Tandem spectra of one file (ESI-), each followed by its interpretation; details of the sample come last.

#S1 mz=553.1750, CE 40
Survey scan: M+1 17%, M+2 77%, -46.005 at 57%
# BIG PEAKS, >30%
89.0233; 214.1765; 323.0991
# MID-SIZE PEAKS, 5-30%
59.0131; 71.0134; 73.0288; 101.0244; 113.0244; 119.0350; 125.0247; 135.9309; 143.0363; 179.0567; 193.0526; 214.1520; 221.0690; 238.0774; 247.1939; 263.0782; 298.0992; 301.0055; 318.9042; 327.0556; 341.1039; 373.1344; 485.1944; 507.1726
Best ion formula, uncertain: C22H33O16-. This scan alone may not settle the call. RT = 316 s

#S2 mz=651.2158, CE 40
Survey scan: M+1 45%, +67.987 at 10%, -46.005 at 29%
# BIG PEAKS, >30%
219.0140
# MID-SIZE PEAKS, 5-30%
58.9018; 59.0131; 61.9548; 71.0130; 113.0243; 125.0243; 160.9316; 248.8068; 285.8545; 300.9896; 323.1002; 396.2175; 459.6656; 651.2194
Unknown. RT = 317 s

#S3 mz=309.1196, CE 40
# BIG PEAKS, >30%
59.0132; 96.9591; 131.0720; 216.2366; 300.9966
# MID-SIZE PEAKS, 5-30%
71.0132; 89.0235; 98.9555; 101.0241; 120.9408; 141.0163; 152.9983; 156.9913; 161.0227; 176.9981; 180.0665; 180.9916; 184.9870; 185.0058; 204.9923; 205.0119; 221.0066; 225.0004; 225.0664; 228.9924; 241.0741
Not annotated. The spectrum may be mixed. RT = 317 s

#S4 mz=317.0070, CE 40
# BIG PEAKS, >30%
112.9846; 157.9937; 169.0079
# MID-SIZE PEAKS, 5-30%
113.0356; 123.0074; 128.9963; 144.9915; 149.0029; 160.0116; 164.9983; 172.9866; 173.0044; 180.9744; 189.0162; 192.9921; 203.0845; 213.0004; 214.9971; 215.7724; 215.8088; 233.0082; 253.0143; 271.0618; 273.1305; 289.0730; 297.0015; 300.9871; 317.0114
Unknown. The spectrum may be mixed. RT = 318 s

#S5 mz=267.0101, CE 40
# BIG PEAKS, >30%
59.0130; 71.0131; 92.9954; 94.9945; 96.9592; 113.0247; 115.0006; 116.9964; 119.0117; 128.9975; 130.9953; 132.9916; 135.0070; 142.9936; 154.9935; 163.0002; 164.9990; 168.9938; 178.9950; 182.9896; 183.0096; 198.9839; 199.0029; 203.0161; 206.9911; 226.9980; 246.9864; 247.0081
Unassigned. The spectrum may be mixed. RT = 318 s

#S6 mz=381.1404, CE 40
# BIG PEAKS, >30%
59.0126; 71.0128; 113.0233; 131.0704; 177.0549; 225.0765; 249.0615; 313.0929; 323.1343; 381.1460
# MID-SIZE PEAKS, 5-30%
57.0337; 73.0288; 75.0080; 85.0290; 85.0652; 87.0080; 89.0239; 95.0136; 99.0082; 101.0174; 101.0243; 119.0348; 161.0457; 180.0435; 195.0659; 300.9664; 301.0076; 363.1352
Not annotated. The spectrum may be mixed. RT = 318 s

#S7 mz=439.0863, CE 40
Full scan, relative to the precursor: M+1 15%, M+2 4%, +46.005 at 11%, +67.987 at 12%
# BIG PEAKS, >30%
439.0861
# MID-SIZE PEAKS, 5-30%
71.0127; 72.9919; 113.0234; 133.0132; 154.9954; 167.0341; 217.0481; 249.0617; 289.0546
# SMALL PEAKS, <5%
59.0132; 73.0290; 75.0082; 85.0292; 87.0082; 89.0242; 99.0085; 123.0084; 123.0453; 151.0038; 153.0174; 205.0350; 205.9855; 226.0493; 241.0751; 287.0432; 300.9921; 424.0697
No annotation. RT = 318 s

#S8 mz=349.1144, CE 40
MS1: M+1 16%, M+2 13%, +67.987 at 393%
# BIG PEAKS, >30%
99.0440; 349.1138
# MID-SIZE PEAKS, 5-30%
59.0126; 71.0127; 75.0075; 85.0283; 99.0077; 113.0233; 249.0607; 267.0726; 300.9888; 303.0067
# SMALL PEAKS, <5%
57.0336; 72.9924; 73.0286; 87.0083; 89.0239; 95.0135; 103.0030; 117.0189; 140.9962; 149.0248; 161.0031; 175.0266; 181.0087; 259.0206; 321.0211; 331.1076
Ranked ion formulas (unconfirmed): C15H17N4O6- (85% of fragment height). RT = 318 s

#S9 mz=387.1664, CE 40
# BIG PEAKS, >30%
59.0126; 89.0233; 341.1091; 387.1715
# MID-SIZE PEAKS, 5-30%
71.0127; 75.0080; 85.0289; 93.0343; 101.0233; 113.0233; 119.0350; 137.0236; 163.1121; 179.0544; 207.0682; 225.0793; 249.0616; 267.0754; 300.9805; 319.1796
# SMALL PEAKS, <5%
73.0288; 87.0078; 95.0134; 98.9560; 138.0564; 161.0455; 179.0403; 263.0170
Unknown. The spectrum may be mixed. RT = 319 s

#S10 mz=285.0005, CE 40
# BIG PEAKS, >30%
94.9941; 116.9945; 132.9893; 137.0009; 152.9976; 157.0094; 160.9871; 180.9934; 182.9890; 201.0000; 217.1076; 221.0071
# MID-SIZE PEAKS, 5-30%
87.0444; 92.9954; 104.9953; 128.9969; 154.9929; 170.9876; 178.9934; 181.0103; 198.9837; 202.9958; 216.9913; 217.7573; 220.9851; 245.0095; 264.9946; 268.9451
Unassigned. The spectrum may be mixed. RT = 319 s

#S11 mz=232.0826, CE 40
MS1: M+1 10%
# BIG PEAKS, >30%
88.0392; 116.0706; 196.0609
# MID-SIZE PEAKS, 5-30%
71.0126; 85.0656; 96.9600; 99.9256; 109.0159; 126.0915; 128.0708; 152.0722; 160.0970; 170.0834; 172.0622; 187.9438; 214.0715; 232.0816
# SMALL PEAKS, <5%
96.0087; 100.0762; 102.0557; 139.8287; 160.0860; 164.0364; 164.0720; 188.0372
Assigned ions: 196.0609 C9H10NO4-, 116.0706 C5H10NO2-, 88.0392 C3H6NO2-. [M-H]- of C9H15NO6, probably CC(C)C(NC(=O)C(O)CC(=O)O)C(=O)O. Estimated probability 0.73. RT = 319 s.
Possible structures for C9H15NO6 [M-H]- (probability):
- 0.73 CC(C)C(NC(=O)C(O)CC(=O)O)C(=O)O
- 0.27 other

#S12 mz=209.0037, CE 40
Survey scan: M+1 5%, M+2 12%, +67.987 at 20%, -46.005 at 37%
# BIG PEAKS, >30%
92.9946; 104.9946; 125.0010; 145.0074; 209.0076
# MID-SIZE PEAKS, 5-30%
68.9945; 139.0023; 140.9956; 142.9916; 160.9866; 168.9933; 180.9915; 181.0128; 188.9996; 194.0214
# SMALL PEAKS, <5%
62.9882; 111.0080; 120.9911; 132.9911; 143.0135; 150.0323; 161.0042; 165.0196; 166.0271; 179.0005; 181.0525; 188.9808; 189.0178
Best ion formula, uncertain: C5H3F6O2-. Estimated probability 0.52. RT = 320 s

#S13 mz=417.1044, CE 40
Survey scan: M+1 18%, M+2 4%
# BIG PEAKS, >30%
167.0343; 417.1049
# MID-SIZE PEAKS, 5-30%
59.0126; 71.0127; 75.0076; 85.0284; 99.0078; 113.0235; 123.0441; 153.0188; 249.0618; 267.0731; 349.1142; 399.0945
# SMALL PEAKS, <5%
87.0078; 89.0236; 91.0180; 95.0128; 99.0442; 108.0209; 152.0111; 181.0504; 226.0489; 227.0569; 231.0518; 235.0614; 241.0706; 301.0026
No confident match or formula. RT = 320 s

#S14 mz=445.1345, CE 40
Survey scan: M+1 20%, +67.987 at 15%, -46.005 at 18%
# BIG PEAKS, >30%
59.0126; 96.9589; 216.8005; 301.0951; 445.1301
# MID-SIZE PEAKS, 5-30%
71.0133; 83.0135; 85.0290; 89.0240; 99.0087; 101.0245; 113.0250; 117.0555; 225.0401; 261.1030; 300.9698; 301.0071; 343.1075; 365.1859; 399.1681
Best ion formula, uncertain: C19H25O12-. This scan alone may not settle the call. RT = 320 s

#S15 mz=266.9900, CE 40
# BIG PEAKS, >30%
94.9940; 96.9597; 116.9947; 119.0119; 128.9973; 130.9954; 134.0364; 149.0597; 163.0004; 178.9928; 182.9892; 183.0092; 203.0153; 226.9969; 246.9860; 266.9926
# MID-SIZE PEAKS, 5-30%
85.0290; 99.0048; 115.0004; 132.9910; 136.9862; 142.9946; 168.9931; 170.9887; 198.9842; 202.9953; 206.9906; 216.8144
Not annotated. The spectrum may be mixed. RT = 321 s

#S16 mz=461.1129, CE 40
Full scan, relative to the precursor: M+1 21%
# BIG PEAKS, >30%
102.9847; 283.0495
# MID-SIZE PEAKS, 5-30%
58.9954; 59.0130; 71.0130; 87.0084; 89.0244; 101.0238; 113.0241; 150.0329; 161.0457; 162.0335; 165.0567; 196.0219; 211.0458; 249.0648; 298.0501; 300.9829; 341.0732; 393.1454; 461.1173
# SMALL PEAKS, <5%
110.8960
Best ion formula, uncertain: C19H25O11S-. Another ion of the same compound would help confirm this. Estimated probability 0.87. RT = 321 s

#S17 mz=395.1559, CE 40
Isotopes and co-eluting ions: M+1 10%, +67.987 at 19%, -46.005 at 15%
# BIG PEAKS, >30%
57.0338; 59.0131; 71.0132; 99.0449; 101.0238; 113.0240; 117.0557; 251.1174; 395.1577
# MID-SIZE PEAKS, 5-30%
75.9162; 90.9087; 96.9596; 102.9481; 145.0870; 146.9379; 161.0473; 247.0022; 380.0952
Unassigned. RT = 321 s

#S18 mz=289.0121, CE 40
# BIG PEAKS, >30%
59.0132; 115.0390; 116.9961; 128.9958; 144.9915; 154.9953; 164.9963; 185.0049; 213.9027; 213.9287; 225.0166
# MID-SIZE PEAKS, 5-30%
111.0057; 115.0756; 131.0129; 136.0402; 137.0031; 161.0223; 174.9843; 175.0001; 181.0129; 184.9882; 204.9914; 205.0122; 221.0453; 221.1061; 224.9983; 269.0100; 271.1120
No annotation. The spectrum may be mixed. RT = 322 s

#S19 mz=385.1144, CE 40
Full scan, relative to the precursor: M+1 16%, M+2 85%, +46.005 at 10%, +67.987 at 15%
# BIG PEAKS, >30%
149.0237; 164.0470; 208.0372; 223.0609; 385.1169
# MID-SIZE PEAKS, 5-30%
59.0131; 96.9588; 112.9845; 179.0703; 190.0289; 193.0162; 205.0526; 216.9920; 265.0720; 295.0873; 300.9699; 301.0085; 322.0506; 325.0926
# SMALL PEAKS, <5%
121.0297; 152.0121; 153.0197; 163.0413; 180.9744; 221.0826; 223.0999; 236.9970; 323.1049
Mass differences fit C6H10O5 to 223.0609. RT = 322 s

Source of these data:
Sample origin: Triticum aestivum
Mass spectrometer: Thermo Q Exactive HF-X Orbitrap
Preparation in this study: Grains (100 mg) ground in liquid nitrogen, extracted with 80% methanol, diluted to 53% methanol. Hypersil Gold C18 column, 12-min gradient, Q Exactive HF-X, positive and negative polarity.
Material: grain
Extract: 80% methanol
Method: negative polarity, C18
Strain: Zhengmai 7698
Sample metadata: cultivar: ZM7698
Dataset: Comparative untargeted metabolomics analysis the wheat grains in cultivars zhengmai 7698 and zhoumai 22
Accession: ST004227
